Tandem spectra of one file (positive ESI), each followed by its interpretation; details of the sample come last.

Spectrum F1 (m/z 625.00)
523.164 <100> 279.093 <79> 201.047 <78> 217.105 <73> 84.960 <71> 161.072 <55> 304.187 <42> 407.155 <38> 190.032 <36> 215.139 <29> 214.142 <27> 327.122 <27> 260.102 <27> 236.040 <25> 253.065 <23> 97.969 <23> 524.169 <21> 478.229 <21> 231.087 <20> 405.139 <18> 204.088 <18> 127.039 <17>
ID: Likely inorganic or metal-containing ion. A better scan would help confirm this. Observed at 2.3 min.

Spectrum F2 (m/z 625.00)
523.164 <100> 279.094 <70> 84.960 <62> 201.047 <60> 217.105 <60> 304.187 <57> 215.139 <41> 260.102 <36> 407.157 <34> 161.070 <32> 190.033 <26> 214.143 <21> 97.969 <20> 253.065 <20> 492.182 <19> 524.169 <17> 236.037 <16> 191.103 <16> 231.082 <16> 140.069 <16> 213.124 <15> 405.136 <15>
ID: Likely inorganic or metal-containing ion. A better scan would help confirm this. Observed at 2.3 min.

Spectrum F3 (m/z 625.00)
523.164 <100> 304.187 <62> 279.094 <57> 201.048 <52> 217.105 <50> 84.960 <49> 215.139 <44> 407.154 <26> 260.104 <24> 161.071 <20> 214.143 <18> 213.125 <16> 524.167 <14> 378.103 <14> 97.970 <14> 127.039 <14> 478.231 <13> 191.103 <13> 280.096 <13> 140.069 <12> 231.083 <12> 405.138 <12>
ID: Likely inorganic or metal-containing ion. A better scan would help confirm this. Observed at 2.3 min.

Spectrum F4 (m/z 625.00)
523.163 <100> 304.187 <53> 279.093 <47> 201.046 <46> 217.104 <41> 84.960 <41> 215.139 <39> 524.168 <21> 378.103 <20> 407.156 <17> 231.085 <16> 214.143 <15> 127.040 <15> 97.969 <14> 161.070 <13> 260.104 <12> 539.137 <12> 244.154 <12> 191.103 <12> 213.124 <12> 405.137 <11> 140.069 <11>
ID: Likely inorganic or metal-containing ion. A better scan would help confirm this. Observed at 2.3 min.

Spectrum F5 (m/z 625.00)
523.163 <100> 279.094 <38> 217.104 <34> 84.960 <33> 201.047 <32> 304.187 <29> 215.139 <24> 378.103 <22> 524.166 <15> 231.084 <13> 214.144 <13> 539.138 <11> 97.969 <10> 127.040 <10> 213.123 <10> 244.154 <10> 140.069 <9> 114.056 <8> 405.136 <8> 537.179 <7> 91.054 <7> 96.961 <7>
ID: Likely inorganic or metal-containing ion. A better scan would help confirm this. Observed at 2.3 min.

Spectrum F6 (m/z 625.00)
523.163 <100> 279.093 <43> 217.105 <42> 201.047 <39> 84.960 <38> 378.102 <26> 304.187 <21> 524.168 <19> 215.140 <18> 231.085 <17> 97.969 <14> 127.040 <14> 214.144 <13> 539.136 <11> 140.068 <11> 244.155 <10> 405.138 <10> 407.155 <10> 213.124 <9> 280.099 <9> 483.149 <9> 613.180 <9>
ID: Likely inorganic or metal-containing ion. A better scan would help confirm this. Observed at 2.4 min.

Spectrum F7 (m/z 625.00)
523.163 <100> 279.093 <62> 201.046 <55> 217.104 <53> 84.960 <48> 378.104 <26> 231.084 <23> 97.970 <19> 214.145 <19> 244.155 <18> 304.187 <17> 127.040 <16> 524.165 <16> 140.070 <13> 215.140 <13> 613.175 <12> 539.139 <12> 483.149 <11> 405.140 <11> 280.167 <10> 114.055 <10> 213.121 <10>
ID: Likely inorganic or metal-containing ion. A better scan would help confirm this. Observed at 2.4 min.

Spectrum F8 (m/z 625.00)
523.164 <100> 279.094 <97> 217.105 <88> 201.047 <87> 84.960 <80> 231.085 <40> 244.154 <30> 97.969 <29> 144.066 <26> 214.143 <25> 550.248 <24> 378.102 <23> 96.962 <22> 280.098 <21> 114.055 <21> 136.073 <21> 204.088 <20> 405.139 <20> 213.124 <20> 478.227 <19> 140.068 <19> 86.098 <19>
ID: Likely inorganic or metal-containing ion. A better scan would help confirm this. Observed at 2.4 min.

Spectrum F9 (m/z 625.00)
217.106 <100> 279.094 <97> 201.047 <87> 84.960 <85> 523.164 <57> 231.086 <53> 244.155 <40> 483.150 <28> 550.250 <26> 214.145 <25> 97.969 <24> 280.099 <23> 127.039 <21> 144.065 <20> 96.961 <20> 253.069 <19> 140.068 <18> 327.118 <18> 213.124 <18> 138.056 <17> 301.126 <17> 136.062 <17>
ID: Likely inorganic or metal-containing ion. A better scan would help confirm this. Observed at 2.4 min.

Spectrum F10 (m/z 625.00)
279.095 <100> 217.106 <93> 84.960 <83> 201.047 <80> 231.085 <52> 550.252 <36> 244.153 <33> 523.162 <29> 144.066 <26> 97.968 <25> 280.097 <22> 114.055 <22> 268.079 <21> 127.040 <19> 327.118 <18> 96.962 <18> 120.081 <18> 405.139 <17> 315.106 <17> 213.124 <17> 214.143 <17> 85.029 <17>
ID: Likely inorganic or metal-containing ion. A better scan would help confirm this. Observed at 2.4 min.

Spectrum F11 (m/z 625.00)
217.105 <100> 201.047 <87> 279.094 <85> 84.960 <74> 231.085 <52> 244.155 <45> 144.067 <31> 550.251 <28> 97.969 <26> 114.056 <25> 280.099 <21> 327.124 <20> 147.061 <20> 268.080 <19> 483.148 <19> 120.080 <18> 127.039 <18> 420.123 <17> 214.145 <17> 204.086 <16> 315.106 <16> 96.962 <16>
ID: Likely inorganic or metal-containing ion. A better scan would help confirm this. Observed at 2.4 min.

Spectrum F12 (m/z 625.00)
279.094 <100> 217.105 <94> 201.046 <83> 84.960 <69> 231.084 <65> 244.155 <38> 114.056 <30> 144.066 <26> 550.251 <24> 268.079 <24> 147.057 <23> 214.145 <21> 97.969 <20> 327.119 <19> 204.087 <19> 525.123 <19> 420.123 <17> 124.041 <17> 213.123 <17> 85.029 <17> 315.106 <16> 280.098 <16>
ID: Likely inorganic or metal-containing ion. A better scan would help confirm this. Observed at 2.4 min.

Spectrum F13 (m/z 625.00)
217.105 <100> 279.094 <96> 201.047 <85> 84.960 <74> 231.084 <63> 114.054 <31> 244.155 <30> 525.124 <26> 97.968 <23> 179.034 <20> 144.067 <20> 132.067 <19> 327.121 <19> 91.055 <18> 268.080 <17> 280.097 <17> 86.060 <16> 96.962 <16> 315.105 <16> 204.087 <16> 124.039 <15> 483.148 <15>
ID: Likely inorganic or metal-containing ion. A better scan would help confirm this. Observed at 2.4 min.

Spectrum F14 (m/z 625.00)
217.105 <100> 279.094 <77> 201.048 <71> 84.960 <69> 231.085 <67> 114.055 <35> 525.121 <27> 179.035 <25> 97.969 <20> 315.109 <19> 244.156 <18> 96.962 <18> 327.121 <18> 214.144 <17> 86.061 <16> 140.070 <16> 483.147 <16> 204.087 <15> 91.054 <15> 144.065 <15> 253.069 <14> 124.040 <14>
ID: Likely inorganic or metal-containing ion. A better scan would help confirm this. Observed at 2.4 min.

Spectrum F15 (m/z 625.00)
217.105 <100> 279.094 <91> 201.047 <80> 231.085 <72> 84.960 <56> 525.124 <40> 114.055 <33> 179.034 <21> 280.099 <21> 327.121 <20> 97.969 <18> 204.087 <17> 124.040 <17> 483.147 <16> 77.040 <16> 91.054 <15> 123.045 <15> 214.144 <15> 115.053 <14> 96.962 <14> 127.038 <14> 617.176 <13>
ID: Likely inorganic or metal-containing ion. A better scan would help confirm this. Observed at 2.4 min.

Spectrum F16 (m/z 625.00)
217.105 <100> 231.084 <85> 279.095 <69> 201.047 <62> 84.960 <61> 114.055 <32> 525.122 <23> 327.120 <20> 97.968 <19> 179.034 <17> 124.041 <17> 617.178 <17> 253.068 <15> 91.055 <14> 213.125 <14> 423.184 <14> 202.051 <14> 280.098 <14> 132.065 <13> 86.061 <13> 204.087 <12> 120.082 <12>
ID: Likely inorganic or metal-containing ion. A better scan would help confirm this. Observed at 2.4 min.

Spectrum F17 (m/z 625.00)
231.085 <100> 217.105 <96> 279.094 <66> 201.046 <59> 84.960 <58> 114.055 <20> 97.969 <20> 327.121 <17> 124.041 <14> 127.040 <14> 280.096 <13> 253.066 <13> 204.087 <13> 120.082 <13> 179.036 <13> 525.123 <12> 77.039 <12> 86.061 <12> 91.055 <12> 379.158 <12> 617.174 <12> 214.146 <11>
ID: Likely inorganic or metal-containing ion. A better scan would help confirm this. Observed at 2.4 min.

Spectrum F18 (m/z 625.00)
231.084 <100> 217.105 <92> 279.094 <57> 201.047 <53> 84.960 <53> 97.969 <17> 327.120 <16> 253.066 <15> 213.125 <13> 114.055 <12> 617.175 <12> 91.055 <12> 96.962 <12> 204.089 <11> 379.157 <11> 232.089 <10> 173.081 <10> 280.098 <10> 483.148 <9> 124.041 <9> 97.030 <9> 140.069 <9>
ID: Likely inorganic or metal-containing ion. A better scan would help confirm this. Observed at 2.4 min.

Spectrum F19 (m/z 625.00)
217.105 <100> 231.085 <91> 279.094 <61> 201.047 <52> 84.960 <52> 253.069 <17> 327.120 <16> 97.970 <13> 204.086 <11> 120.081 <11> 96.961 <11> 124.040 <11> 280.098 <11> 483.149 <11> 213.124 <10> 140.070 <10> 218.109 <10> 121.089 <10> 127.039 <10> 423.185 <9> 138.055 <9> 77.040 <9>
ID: Likely inorganic or metal-containing ion. A better scan would help confirm this. Observed at 2.4 min.

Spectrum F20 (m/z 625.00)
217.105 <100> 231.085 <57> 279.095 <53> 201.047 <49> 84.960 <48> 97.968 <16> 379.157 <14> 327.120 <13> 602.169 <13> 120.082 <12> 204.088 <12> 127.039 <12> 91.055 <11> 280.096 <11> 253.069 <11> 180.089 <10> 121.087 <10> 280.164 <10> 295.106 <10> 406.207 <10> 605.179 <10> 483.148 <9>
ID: Likely inorganic or metal-containing ion. A better scan would help confirm this. Observed at 2.4 min.

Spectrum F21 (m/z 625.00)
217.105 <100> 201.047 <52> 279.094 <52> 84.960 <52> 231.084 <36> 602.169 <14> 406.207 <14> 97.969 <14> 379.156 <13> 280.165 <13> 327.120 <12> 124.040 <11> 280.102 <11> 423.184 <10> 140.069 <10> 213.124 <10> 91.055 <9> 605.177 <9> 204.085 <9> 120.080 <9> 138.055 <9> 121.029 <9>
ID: Likely inorganic or metal-containing ion. A better scan would help confirm this. Observed at 2.4 min.

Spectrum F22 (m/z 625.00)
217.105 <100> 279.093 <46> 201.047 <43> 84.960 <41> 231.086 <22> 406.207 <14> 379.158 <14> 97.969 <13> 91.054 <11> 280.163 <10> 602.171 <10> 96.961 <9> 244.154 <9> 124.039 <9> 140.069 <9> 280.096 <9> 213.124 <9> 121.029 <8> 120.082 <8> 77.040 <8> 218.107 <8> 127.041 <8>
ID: Likely inorganic or metal-containing ion. A better scan would help confirm this. Observed at 2.4 min.

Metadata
Source given for the study: cover crops
Preparation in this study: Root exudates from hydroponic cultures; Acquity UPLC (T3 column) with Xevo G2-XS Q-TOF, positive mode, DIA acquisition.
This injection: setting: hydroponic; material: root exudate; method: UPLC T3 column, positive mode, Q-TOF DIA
Title: CoverCrop RootExudates LCMS/MS DIA
